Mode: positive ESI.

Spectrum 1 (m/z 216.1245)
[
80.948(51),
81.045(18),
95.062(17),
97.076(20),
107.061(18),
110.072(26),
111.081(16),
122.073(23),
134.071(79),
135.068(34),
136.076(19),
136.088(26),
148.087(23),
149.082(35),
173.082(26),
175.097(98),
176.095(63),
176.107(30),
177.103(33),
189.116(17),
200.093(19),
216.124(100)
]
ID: Ion formula C11H14N5+; adduct and structure open. This scan alone may not settle the call. Eluted at 7.1 min.

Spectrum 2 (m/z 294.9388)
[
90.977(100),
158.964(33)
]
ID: Likely inorganic or metal-containing ion. Confidence 0.80. Eluted at 7.2 min.

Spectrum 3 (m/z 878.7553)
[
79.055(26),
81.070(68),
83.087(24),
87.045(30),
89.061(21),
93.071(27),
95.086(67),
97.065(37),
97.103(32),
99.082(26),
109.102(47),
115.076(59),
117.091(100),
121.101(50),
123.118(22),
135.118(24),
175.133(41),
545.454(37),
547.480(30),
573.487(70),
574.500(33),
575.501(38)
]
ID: Small ions: 117.091 C6H13O2+, 115.076 C6H11O2+, 109.102 C8H13+, 97.065 C6H9O+, 95.086 C7H11+, 81.070 C6H9+. Formula: undetermined. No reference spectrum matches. Eluted at 7.2 min.

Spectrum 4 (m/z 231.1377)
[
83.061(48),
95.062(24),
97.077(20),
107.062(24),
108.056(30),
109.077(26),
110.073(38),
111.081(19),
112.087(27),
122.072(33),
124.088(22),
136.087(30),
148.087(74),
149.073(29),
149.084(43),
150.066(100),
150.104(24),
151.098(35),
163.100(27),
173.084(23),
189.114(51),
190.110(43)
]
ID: Small ions: 112.087 C5H10N3+, 111.081 C7H11O+, 83.061 C4H7N2+. Formula: undetermined. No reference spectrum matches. Eluted at 7.3 min.

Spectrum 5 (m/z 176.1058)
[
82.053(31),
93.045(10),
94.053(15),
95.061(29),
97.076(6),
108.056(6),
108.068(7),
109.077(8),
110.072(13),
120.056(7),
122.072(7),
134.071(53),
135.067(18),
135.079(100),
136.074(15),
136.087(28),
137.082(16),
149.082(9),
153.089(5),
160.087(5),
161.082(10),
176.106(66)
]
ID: Small ions: 161.082 C8H9N4+, 160.087 C9H10N3+, 149.082 C7H9N4+, 136.087 C7H10N3+, 134.071 C7H8N3+, 122.072 C6H8N3+, 120.056 C6H6N3+, 110.072 C5H8N3+, 109.077 C6H9N2+. Formula: undetermined. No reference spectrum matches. Eluted at 7.3 min.

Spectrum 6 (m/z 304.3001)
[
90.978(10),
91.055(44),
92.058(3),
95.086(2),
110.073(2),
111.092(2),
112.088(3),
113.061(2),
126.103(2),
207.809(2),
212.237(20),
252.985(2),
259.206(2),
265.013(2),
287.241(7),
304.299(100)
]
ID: C21H38N+; most likely C21H38N as [M]+. No structure assigned. Class: Benzene and substituted derivatives. This scan alone may not settle the call. Confidence 0.84. Eluted at 7.4 min.
Chance of each structure for C21H38N [M]+: Benzododecinium, CCCCCCCCCCCC[N+](C)(C)Cc1ccccc1 0.30; benzyl-dodecan-2-yl-dimethylazanium, CCCCCCCCCCC(C)[N+](C)(C)Cc1ccccc1 0.05; none of these 0.65
Peak formulas, by exact mass: 304.299 = C21H38N+ precursor; 212.237 = C14H30N+; 95.086 = C7H11+; 91.055 = C7H7+

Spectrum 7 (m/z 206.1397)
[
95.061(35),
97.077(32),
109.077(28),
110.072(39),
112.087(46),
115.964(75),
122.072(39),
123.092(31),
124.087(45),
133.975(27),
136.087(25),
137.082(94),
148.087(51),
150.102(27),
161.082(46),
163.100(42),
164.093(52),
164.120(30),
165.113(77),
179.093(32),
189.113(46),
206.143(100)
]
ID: Losses from the precursor: NH3 to 189.113, C3H6 to 164.093, C2H7N to 161.082. Small ions: 164.093 C7H10N5+, 150.102 C8H12N3+, 148.087 C8H10N3+, 137.082 C6H9N4+, 136.087 C7H10N3+, 124.087 C6H10N3+, 122.072 C6H8N3+, 110.072 C5H8N3+, 109.077 C6H9N2+, 97.077 C5H9N2+, 95.061 C5H7N2+. Commonly read as 110.072 (histidine immonium), though other structures fit. Formula: undetermined. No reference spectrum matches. Eluted at 7.4 min.

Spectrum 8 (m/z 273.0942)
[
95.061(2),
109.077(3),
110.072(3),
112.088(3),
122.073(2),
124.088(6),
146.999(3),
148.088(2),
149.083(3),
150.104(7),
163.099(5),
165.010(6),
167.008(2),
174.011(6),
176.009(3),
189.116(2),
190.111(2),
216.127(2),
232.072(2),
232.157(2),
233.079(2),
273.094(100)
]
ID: Formula: undetermined. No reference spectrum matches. Eluted at 7.5 min.

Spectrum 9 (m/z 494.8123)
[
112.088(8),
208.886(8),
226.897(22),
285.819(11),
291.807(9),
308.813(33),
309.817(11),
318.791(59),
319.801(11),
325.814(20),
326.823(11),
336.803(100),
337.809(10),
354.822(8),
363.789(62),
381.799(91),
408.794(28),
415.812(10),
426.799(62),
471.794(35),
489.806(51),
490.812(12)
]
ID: Likely inorganic or metal-containing ion. Confidence 0.80. Eluted at 7.5 min.

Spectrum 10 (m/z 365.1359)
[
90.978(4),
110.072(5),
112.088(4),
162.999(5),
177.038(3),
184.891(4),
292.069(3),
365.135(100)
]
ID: Ion formula probably C20H22NaO5+. This scan alone may not settle the call. Eluted at 7.6 min.

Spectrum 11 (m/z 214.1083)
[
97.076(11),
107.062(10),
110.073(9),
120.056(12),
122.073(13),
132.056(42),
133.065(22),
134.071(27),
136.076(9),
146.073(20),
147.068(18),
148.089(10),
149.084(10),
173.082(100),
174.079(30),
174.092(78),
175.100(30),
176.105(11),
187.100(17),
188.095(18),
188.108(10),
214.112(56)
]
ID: Small ions: 136.076 C8H10NO+, 134.071 C7H8N3+, 132.056 C7H6N3+, 120.056 C6H6N3+, 97.076 C5H9N2+. Formula: undetermined. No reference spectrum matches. Eluted at 7.6 min.

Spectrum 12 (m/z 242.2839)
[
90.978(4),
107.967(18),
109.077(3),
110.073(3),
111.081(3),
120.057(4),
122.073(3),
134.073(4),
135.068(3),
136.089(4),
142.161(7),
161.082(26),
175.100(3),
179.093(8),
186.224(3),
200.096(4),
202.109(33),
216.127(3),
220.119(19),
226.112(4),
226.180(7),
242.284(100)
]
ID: Ion formula probably C16H36N+. Eluted at 7.6 min.

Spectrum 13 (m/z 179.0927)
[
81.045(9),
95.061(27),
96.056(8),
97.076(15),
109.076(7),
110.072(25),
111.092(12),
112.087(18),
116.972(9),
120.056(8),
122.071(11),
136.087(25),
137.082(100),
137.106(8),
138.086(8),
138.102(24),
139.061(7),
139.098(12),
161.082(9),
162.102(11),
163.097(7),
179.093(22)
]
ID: C8H11N4O+; most likely C8H10N4O as [M+H]+. No structure assigned. Confidence 0.83. Eluted at 7.6 min.
Peak formulas, by exact mass: 179.093 = C8H11N4O+ precursor; 161.082 = C8H9N4+; 139.061 = C5H7N4O+; 137.082 = C6H9N4+; 136.087 = C7H10N3+; 122.071 = C6H8N3+; 120.056 = C6H6N3+; 112.087 = C5H10N3+; 111.092 = C6H11N2+; 110.072 = C5H8N3+; 109.076 = C6H9N2+; 97.076 = C5H9N2+; 96.056 = C4H6N3+; 95.061 = C5H7N2+; 81.045 = C4H5N2+

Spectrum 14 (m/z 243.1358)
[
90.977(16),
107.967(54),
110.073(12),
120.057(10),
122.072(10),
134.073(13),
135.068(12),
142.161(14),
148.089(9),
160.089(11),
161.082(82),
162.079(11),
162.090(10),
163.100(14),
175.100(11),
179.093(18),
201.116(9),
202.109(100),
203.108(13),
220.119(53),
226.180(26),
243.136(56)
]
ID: Ion formula C12H15N6+; adduct and structure open. Another ion of the same compound would help confirm this. Eluted at 7.7 min.

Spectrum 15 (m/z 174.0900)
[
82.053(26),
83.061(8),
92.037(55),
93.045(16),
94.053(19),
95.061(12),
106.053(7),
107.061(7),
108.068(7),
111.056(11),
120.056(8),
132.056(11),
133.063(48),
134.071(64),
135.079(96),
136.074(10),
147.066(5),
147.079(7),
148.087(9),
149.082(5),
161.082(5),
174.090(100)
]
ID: Small ions: 134.071 C7H8N3+, 132.056 C7H6N3+, 120.056 C6H6N3+, 107.061 C6H7N2+. Formula: undetermined. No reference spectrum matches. Eluted at 7.7 min.

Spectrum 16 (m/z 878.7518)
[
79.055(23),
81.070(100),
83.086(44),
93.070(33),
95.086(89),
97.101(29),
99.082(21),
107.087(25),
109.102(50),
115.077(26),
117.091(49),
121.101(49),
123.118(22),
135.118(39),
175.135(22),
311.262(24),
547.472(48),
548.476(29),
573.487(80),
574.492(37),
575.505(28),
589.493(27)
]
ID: Small ions: 117.091 C6H13O2+, 109.102 C8H13+, 97.101 C7H13+, 95.086 C7H11+, 93.070 C7H9+, 83.086 C6H11+, 81.070 C6H9+. Formula: undetermined. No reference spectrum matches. Eluted at 7.7 min.

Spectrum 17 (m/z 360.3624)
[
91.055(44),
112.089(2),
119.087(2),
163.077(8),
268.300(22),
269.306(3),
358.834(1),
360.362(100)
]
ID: Tentatively Cetalkonium, CCCCCCCCCCCCCCCC[N+](C)(C)Cc1ccccc1 or a related isomer (C25H46N, [M]+). Class: Benzene and substituted derivatives. Confidence 0.69. Eluted at 7.7 min.
Chance of each structure for C25H46N [M]+: Cetalkonium, CCCCCCCCCCCCCCCC[N+](C)(C)Cc1ccccc1 0.69; none of these 0.31
Peak formulas, by exact mass: 360.362 = C25H46N+ precursor; 268.300 = C18H38N+; 91.055 = C7H7+

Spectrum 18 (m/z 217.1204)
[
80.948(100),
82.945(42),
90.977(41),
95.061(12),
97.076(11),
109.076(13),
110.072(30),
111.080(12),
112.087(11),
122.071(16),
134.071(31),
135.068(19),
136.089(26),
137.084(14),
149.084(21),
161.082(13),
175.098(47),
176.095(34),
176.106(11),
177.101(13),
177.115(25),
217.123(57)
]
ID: Small ions: 161.082 C8H9N4+, 134.071 C7H8N3+, 122.071 C6H8N3+, 110.072 C5H8N3+, 109.076 C6H9N2+, 97.076 C5H9N2+, 95.061 C5H7N2+. Commonly read as 110.072 (histidine immonium), though other structures fit. Formula: undetermined. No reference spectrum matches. Eluted at 7.7 min.

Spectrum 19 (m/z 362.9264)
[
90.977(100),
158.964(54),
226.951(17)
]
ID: Probably not a sample metabolite as such: salt cluster ion, C5H5O10Na6+. Confidence 0.94. Eluted at 7.7 min.

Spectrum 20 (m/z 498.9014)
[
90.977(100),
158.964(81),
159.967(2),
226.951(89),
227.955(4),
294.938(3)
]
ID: Probably not a sample metabolite as such: salt cluster ion, C7H3O10F6Na6+. Confidence 0.96. Eluted at 7.7 min.

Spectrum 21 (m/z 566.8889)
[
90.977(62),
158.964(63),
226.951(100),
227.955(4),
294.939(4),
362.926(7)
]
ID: Likely inorganic or metal-containing ion. Confidence 0.80. Eluted at 7.7 min.

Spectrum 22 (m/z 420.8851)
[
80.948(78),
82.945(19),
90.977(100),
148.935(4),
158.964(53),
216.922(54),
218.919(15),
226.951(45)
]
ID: Likely inorganic or metal-containing ion. Confidence 0.80. Eluted at 7.8 min.

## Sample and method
Listed for the study as a whole: Homo sapiens, environmental samples
MS platform: Orbitrap (Q-Exactive)
Study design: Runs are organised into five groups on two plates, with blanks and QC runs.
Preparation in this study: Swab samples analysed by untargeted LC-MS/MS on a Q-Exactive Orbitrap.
Sample metadata: material: swab
